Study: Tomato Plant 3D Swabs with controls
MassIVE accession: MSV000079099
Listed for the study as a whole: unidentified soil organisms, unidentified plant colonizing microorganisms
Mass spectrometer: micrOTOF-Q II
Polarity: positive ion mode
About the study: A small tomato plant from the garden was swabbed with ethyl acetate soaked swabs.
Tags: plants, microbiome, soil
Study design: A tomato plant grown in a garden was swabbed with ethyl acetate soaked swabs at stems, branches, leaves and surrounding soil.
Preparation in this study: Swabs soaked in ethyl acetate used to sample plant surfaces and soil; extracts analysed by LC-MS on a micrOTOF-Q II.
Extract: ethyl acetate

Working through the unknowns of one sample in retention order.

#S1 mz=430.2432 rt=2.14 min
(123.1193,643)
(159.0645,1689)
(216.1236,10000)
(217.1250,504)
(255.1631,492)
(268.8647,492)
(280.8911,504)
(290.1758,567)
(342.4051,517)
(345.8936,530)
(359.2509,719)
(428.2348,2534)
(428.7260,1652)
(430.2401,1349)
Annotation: Likely COC(=O)CCC(=O)OCCN1C(C)(C)CC(OC(=O)CCC(=O)OC)CC1(C)C (C21H35NO8, [M+H]+). A better scan would help confirm this.
Fragment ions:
- 123.1193 C9H15+
- 159.0645 C7H11O4+ (*CCOC(=O)CCC(=O)OC)
- 216.1236 C10H18NO4+
- 255.1631 C14H23O4+
Ranked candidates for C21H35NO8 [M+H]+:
- COC(=O)CCC(=O)OCCN1C(C)(C)CC(OC(=O)CCC(=O)OC)CC1(C)C: 73%
- none of these: 27%

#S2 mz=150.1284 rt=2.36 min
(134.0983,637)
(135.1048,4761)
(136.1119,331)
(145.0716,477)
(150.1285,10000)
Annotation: Tentative composition C10H16N+.
Fragment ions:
- 134.0983 C9H12N+ loss of CH4
- 136.1119 C9H14N+ loss of CH2
- 150.1285 C10H16N+ (precursor)

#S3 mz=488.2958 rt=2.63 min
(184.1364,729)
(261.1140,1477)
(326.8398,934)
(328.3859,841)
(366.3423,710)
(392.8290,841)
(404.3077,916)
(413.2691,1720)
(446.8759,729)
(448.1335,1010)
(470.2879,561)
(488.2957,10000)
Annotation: The ion is C26H43NNaO6+. Another ion of the same compound would help confirm this.

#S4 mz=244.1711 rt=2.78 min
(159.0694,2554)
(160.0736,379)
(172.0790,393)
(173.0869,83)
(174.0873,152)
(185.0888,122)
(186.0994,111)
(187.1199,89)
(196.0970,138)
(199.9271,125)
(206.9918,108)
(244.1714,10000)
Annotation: Tentative composition C16H22NO+. A better scan would help confirm this.

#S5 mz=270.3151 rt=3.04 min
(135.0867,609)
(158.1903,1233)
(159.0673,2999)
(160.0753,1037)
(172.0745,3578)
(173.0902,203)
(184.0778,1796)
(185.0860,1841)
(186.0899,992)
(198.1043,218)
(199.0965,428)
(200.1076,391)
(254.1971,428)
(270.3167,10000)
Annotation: The ion is C18H40N+. A better scan would help confirm this.

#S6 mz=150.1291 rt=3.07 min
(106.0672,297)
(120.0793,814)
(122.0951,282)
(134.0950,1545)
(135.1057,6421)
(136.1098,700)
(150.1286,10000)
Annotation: Tentative composition C10H16N+.
Fragment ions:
- 106.0672 C7H8N+ loss of C3H8
- 122.0951 C8H12N+ loss of C2H4
- 150.1286 C10H16N+ (precursor)

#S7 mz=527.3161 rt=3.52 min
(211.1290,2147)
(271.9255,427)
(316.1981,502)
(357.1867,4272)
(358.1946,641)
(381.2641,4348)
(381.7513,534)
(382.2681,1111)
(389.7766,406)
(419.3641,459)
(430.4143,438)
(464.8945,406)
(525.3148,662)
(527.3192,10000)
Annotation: [M+Na]+ of C26H48O9; probably Rha-C10-C10, CCCCCCCC(CC(=O)O)OC(=O)CC(CCCCCCC)OC1OC(C)C(O)C(O)C1O or a near isomer. Class: Fatty Acyls.
Fragment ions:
- 211.1290 C10H20NaO3+
- 357.1867 C16H30NaO7+
- 381.2641 C20H38NaO5+
Ranked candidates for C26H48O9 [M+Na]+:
- Rha-C10-C10, CCCCCCCC(CC(=O)O)OC(=O)CC(CCCCCCC)OC1OC(C)C(O)C(O)C1O: 77%
- none of these: 23%

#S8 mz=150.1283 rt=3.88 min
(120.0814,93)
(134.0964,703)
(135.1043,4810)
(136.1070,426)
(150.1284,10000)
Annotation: Tentative composition C10H16N+.
Fragment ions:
- 134.0964 C9H12N+ loss of CH4
- 150.1284 C10H16N+ (precursor)

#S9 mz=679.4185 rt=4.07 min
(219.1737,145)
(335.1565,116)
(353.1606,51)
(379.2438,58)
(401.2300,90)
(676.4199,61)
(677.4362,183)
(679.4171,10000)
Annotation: Tentative composition C39H60NaO8+.

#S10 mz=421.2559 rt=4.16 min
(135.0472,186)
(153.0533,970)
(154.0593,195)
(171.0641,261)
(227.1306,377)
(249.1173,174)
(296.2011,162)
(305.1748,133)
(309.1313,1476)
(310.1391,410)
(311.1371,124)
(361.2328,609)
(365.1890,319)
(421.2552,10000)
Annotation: Tentative composition C22H38NaO6+. A better scan would help confirm this.
Fragment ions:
- 153.0533 C6H10NaO3+
- 227.1306 C12H19O4+
- 305.1748 C16H26NaO4+
- 309.1313 C14H22NaO6+
- 361.2328 C20H34NaO4+ loss of C2H4O2
- 421.2552 C22H38NaO6+ (precursor)

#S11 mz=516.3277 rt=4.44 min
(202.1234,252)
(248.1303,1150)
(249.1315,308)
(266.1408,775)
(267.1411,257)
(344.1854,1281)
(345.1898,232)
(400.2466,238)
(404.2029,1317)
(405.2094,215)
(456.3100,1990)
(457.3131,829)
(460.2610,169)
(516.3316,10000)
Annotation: C28H47NNaO6+; most likely C28H47NO6 as [M+Na]+. No structure assigned.
Fragment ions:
- 248.1303 C14H18NO3+
- 266.1408 C14H20NO4+
- 267.1411 C18H19O2+
- 344.1854 C18H27NNaO4+
- 400.2466 C22H35NNaO4+
- 404.2029 C20H31NNaO6+
- 456.3100 C26H43NNaO4+ loss of C2H4O2
- 516.3316 C28H47NNaO6+ (precursor)

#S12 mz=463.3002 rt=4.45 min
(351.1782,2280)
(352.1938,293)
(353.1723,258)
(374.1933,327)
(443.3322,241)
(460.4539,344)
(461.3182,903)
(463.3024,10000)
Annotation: Tentative composition C25H44NaO6+. A better scan would help confirm this.

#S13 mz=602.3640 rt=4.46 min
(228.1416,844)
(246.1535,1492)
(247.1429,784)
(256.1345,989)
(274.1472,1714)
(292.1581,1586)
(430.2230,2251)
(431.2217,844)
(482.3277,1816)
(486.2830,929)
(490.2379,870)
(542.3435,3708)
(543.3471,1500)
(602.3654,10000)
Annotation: Tentative composition C32H53NNaO8+.
Fragment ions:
- 228.1416 C15H18NO+
- 274.1472 C16H20NO3+
- 292.1581 C16H22NO4+
- 430.2230 C22H33NNaO6+
- 486.2830 C26H41NNaO6+
- 490.2379 C24H37NNaO8+
- 542.3435 C30H49NNaO6+ loss of C2H4O2
- 602.3654 C32H53NNaO8+ (precursor)

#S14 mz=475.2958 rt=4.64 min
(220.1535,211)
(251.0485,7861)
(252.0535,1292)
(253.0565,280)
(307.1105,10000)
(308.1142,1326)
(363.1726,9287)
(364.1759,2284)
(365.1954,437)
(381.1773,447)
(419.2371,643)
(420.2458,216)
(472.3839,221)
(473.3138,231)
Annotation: Tentatively bis(2,4-ditert-butylphenyl) hydrogen phosphate, CC(C)(C)c1ccc(OP(=O)(O)Oc2ccc(C(C)(C)C)cc2C(C)(C)C)c(C(C)(C)C)c1 (C28H43O4P, [M+H]+). Class: Organic phosphoric acids and derivatives.
Fragment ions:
- 307.1105 C16H20O4P+
- 363.1726 C20H28O4P+
- 419.2371 C24H36O4P+ loss of C4H8
Ranked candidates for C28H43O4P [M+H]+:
- bis(2,4-ditert-butylphenyl) hydrogen phosphate, CC(C)(C)c1ccc(OP(=O)(O)Oc2ccc(C(C)(C)C)cc2C(C)(C)C)c(C(C)(C)C)c1: 57%
- none of these: 43%

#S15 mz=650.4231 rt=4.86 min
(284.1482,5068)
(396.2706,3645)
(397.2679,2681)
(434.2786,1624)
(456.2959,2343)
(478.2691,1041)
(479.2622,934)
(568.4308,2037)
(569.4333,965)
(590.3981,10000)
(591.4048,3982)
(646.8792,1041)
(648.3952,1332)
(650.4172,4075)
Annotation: Tentative composition C34H61NNaO9+. A better scan would help confirm this.

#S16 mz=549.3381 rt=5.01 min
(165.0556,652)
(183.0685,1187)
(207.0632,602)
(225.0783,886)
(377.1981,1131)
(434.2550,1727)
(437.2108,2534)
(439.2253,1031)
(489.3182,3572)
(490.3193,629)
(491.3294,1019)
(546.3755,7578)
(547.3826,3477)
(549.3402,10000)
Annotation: The ion is C29H50NaO8+. A better scan would help confirm this.

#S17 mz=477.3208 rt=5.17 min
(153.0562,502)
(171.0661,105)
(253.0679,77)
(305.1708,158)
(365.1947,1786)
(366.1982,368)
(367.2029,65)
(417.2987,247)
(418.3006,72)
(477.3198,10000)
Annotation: C26H46NaO6+; most likely C26H46O6 as [M+Na]+. No structure assigned. A better scan would help confirm this.
Fragment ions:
- 153.0562 C8H9O3+
- 171.0661 C8H11O4+
- 305.1708 C16H26NaO4+
- 365.1947 C18H30NaO6+
- 417.2987 C24H42NaO4+ loss of C2H4O2
- 477.3198 C26H46NaO6+ (precursor)

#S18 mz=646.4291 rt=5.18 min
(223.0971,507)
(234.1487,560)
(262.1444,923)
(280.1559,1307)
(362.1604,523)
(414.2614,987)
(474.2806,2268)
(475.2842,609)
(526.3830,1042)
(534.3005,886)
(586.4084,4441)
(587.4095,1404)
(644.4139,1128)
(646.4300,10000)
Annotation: Tentative composition C35H61NNaO8+.
Fragment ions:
- 362.1604 C17H25NNaO6+
- 414.2614 C23H37NNaO4+
- 474.2806 C25H41NNaO6+
- 526.3830 C31H53NNaO4+
- 534.3005 C27H45NNaO8+
- 586.4084 C33H57NNaO6+ loss of C2H4O2
- 646.4300 C35H61NNaO8+ (precursor)

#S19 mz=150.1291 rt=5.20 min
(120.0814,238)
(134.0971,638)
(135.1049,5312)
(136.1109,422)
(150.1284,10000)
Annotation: Tentative composition C10H16N+.
Fragment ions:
- 120.0814 C8H10N+ loss of C2H6
- 134.0971 C9H12N+ loss of CH4
- 150.1284 C10H16N+ (precursor)

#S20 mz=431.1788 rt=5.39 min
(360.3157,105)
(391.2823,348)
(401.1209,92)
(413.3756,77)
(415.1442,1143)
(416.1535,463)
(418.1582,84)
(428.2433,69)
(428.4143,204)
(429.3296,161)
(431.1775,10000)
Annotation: Tentative composition C26H27N2O2S+. A better scan would help confirm this.

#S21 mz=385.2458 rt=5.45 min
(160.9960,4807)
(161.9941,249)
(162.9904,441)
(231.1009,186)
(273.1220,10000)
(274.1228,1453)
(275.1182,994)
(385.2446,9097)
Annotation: C19H37N4S2+; most likely C19H36N4S2 as [M+H]+. No structure assigned.
Fragment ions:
- 273.1220 C11H21N4S2+
- 385.2446 C19H37N4S2+ (precursor)
Ranked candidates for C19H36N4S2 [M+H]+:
- 4,6-bis(octylsulfanyl)-1,3,5-triazin-2-amine, CCCCCCCCSc1nc(N)nc(SCCCCCCCC)n1: 23%
- 6-(dioctylamino)-1H-1,3,5-triazine-2,4-dithione, CCCCCCCCN(CCCCCCCC)c1nc(=S)[nH]c(=S)[nH]1: 9%
- CCCCC(CC)CSc1nc(N)nc(SCC(CC)CCCC)n1 (in silico): 7%
- 6-[bis(2-ethylhexyl)amino]-1H-1,3,5-triazine-2,4-dithione, CCCCC(CC)CN(CC(CC)CCCC)c1nc(=S)[nH]c(=S)[nH]1: 3%
- none of these: 58%

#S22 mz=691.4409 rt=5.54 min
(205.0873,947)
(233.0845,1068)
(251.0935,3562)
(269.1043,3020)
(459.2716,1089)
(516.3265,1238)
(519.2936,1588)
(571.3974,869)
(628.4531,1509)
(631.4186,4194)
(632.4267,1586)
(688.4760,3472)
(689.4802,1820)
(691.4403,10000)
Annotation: Tentative composition C37H64NaO10+.
Fragment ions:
- 205.0873 C12H13O3+
- 233.0845 C13H13O4+
- 251.0935 C13H15O5+
- 269.1043 C13H17O6+
- 459.2716 C25H40NaO6+
- 519.2936 C27H44NaO8+
- 631.4186 C35H60NaO8+ loss of C2H4O2
- 691.4403 C37H64NaO10+ (precursor)

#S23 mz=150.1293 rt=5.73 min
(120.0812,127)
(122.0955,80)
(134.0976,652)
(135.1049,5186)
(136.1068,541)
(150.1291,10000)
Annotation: Tentative composition C10H16N+. A better scan would help confirm this.
Fragment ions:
- 134.0976 C9H12N+ loss of CH4
- 150.1291 C10H16N+ (precursor)

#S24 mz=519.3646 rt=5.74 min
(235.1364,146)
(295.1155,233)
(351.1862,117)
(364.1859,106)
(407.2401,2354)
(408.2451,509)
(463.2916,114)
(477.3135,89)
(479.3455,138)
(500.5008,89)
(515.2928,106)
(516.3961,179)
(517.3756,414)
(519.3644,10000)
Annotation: C29H52NaO6+; most likely C29H52O6 as [M+Na]+. No structure assigned.
Fragment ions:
- 235.1364 C14H19O3+
- 295.1155 C13H20NaO6+
- 407.2401 C21H36NaO6+
- 519.3644 C29H52NaO6+ (precursor)

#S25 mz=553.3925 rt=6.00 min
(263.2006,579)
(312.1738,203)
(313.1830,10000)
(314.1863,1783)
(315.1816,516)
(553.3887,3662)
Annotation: C30H58NaO5S+; most likely C30H58O5S as [M+Na]+. No structure assigned.
Ranked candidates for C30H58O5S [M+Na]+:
- Didodecyl 3,3'-sulphinylbispropionate, CCCCCCCCCCCCOC(=O)CC[S+]([O-])CCC(=O)OCCCCCCCCCCCC: 37%
- none of these: 63%

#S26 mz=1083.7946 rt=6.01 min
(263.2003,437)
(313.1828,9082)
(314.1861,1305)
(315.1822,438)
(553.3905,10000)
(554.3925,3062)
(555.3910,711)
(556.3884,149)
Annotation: Tentative composition C60H116NaO10S2+. Another ion of the same compound would help confirm this. Some main peaks are unassigned, so the spectrum may be mixed.

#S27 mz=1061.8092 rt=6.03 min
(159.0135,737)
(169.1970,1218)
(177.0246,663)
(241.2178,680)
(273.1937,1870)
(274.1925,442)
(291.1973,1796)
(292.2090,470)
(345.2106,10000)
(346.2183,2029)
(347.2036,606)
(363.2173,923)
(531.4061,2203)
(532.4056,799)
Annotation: Tentative composition C60H117O10S2+. Another ion of the same compound would help confirm this.
Fragment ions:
- 169.1970 C12H25+
- 177.0246 C6H9O4S+
- 241.2178 C15H29O2+

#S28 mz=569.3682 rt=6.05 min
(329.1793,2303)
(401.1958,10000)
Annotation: Tentative composition C30H58KO5S+. Another ion of the same compound would help confirm this.

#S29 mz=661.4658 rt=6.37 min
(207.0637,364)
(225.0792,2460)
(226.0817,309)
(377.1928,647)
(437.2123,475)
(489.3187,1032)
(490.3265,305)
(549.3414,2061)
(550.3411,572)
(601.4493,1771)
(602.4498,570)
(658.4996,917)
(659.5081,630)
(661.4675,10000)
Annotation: C37H66NaO8+; most likely C37H66O8 as [M+Na]+. No structure assigned. A better scan would help confirm this.
Fragment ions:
- 207.0637 C9H12NaO4+
- 225.0792 C11H13O5+
- 377.1928 C19H30NaO6+
- 437.2123 C21H34NaO8+
- 489.3187 C27H46NaO6+
- 549.3414 C29H50NaO8+
- 661.4675 C37H66NaO8+ (precursor)
